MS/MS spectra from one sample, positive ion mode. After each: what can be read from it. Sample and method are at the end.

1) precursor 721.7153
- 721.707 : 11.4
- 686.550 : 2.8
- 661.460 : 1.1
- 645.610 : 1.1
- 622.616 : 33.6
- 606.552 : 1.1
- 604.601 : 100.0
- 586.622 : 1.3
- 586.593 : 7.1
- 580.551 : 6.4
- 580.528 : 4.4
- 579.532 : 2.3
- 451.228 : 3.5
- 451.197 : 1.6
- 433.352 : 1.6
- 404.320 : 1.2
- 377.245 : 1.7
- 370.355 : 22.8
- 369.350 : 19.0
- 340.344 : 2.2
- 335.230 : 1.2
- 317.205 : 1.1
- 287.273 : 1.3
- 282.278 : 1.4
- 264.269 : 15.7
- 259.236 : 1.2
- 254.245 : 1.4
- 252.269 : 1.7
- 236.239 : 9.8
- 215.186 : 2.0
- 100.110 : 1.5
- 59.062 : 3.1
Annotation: Formula candidates: C46H93N2O3+ 0.29. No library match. Retention 8.6 min.

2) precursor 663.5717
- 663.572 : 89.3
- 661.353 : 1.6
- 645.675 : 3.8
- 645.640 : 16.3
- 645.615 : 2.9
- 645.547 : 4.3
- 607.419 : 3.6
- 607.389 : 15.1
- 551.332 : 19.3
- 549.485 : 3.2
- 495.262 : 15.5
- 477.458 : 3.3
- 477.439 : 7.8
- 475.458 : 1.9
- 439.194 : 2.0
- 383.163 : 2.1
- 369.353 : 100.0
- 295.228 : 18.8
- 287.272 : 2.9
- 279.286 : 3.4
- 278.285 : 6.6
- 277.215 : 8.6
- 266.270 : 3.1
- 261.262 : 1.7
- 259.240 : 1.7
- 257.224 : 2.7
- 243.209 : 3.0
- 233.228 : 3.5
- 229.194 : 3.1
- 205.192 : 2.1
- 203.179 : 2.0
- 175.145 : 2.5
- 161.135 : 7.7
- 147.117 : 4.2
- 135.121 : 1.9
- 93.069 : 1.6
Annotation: Ion C45H75O3+, likely [M+H]+ of C45H74O3; structure open. Likely class: Steroids and steroid derivatives. Retention 8.6 min.
Peak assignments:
m/z 147.117 C11H15+
m/z 295.228 C18H31O3+
m/z 369.353 C27H45+
m/z 663.572 C45H75O3+ precursor

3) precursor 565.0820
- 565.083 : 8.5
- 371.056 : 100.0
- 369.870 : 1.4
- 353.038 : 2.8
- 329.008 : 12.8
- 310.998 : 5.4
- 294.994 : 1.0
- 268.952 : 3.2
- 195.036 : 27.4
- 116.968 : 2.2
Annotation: Formula candidates: C27H22N2O8PS+ 0.20. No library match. Retention 8.6 min.

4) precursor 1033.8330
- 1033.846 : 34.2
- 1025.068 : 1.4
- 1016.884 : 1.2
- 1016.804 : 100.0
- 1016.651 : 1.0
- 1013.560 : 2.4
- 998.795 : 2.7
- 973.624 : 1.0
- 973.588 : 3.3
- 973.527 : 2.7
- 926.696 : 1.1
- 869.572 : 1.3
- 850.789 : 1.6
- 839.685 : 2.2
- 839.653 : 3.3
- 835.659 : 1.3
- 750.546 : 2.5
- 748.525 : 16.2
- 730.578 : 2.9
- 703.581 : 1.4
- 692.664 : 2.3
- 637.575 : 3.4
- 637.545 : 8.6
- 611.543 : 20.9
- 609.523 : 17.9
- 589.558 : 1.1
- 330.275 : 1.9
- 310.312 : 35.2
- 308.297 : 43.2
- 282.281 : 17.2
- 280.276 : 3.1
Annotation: Best ion formula, uncertain: C61H114N2O8P+. Retention 8.8 min.
Structure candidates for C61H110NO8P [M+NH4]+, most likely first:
CCC=CCC=CCC=CCC=CCC=CCCCCCCCCCCCCCCCCCCCCCC(=O)OCC(O)COP(=O)(O)OCCNC(=O)CCCCCCCCCC=CCCCCCC (14%)
CCCCC=CCCCCCCCCCCCCOCC(COP(=O)(O)OCCNC(=O)CCCCCCCCCC=CCCCCCC)OC(=O)CCCC=CCC=CCC=CCC=CCCCCC (12%)
something else (74%)
Peak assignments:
m/z 282.281 C18H36NO+
m/z 308.297 C20H38NO+
m/z 310.312 C20H40NO+
m/z 748.525 C43H75NO7P+
m/z 1016.804 C61H111NO8P+
m/z 1033.846 C61H114N2O8P+ precursor

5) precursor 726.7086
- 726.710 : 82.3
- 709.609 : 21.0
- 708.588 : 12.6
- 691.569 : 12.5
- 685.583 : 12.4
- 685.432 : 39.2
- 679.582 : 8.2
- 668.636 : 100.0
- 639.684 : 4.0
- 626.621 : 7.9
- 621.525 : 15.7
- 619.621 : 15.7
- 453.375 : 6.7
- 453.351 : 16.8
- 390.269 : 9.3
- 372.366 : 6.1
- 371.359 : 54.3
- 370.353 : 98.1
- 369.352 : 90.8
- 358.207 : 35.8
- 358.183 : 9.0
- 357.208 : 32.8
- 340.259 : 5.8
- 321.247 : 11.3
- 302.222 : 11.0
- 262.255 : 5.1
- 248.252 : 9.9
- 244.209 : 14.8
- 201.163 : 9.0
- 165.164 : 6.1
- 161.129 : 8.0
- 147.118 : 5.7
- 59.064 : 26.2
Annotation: Best ion formula, uncertain: C49H92NO2+. Retention 8.8 min.

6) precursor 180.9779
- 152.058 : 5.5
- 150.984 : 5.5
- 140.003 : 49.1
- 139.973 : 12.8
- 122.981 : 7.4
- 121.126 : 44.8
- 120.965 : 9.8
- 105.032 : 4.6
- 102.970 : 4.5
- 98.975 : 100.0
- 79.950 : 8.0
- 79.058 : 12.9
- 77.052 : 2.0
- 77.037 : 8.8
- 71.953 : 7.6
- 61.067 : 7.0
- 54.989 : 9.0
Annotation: Likely inorganic or metal-containing ion. This scan alone may not settle the call. Retention 8.8 min.

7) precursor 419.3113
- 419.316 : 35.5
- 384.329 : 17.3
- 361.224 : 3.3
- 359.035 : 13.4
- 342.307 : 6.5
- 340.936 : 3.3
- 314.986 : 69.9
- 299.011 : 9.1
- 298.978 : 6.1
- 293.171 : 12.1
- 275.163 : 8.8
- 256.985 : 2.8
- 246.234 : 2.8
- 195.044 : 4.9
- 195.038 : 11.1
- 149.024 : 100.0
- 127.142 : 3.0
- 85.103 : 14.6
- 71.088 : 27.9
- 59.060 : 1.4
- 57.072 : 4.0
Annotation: Best ion formula, uncertain: C24H44NaO4+. Retention 8.9 min.

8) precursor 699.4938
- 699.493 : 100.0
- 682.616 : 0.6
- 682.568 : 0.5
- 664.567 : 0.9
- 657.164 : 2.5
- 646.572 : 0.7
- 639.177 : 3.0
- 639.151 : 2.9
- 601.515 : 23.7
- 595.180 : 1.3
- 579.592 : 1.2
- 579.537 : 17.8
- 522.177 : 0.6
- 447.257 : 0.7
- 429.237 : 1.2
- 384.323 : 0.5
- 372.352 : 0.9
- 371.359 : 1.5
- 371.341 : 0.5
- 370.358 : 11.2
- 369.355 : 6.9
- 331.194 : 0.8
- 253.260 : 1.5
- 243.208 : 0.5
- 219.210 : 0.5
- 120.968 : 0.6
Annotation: Probably PA 34:0, C37H73O8P, as [M+Na]+. This scan alone may not settle the call. Retention 8.9 min.
Peak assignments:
m/z 429.237 C20H39NaO6P+
m/z 579.537 C35H72NaO4+
m/z 601.515 C37H70NaO4+
m/z 699.493 C37H73NaO8P+ precursor

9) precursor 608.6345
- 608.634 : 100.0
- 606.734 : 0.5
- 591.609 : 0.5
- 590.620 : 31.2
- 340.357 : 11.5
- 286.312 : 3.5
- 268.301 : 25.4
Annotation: Ion C40H82NO2+, likely [M+H]+ of C40H81NO2; structure open. Likely class: Fatty Acyls. Retention 9.0 min.
Structure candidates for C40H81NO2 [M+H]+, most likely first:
N-[(2S,3R)-3-hydroxyoctadecan-2-yl]docosanamide, CCCCCCCCCCCCCCCCCCCCCC(=O)NC(C)C(O)CCCCCCCCCCCCCCC (30%)
CCCCCCCCCCCCCCCCCCCCCC(=O)NC(CO)CCCCCCCCCCCCCCCC (in silico) (5%)
something else (65%)
Peak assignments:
m/z 268.301 C18H38N+
m/z 286.312 C18H40NO+
m/z 340.357 C22H46NO+
m/z 608.634 C40H82NO2+ precursor

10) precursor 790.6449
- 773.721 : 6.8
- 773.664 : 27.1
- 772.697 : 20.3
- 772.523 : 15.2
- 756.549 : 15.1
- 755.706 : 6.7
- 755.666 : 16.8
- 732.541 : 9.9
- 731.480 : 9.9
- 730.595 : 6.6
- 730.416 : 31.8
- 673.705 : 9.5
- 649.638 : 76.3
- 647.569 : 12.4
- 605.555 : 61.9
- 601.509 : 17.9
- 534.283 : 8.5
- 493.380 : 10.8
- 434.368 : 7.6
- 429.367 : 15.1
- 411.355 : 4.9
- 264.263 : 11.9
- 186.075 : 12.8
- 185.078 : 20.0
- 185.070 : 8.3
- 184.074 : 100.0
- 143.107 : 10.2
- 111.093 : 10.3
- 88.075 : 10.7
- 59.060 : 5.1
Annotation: Fragments with one fitting formula: 111.093 C6H11N2+, 88.075 C4H10NO+, 59.060 C2H7N2+. Formula: undetermined. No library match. Retention 9.1 min.

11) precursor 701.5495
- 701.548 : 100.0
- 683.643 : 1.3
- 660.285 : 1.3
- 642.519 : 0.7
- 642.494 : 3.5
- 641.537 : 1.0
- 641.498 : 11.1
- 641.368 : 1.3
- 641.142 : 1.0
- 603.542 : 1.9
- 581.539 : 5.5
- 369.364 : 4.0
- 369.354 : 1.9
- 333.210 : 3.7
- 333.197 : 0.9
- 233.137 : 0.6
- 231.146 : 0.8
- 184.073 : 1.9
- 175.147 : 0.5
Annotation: Best ion formula, uncertain: C45H74NaO4+. This ion alone may not settle the call. Retention 9.2 min.

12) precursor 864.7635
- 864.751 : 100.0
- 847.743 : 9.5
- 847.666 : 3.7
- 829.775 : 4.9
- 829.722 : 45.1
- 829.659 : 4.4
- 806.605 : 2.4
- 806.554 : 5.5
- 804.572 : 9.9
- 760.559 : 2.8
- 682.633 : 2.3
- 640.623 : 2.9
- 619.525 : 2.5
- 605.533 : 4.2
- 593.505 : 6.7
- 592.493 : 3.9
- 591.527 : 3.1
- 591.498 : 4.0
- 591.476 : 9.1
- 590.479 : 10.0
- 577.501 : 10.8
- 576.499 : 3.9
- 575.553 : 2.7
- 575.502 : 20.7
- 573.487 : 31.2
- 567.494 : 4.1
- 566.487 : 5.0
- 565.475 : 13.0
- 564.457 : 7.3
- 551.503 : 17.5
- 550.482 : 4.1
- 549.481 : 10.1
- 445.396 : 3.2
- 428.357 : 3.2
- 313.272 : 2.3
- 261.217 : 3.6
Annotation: Ion formula C53H102NO7+; adduct and structure open. Retention 9.3 min.

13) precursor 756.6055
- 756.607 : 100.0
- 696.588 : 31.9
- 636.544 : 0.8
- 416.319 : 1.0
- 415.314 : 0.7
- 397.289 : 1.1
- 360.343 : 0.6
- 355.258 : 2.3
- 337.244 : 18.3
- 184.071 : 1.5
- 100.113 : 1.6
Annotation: Losses from the precursor: C2H4O2 to 696.588. Fragments with one fitting formula: 100.113 C6H14N+. Formula: undetermined. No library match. Retention 9.3 min.

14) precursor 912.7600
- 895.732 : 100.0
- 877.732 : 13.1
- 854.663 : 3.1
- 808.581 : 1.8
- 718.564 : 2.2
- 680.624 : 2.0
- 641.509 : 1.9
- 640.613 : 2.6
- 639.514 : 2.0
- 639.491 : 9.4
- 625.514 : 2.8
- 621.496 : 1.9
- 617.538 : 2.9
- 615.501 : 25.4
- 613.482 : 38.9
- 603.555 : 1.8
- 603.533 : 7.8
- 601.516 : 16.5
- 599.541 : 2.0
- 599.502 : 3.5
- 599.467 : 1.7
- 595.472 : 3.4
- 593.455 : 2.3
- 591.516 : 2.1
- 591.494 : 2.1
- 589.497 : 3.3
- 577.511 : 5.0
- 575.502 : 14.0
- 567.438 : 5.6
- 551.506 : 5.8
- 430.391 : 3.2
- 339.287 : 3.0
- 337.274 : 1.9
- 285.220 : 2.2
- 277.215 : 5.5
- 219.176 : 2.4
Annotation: Best ion formula, uncertain: C57H102NO7+. This scan alone may not settle the call. Retention 9.3 min.

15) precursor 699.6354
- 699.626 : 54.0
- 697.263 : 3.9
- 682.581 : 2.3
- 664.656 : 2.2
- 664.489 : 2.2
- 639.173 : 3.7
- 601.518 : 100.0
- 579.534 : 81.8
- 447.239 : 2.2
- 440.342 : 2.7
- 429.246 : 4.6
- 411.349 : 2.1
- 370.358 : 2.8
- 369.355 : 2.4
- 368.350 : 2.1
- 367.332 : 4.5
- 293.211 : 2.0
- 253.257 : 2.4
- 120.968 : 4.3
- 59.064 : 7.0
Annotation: Likely inorganic or metal-containing ion. Retention 9.4 min.

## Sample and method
Source: Homo sapiens
Method: QTOF positive mode
Time: about 3 weeks, before tenth ECT
Clinical group: treatment-resistant depression
Material: blood plasma
Treatment: electroconvulsive therapy
Title: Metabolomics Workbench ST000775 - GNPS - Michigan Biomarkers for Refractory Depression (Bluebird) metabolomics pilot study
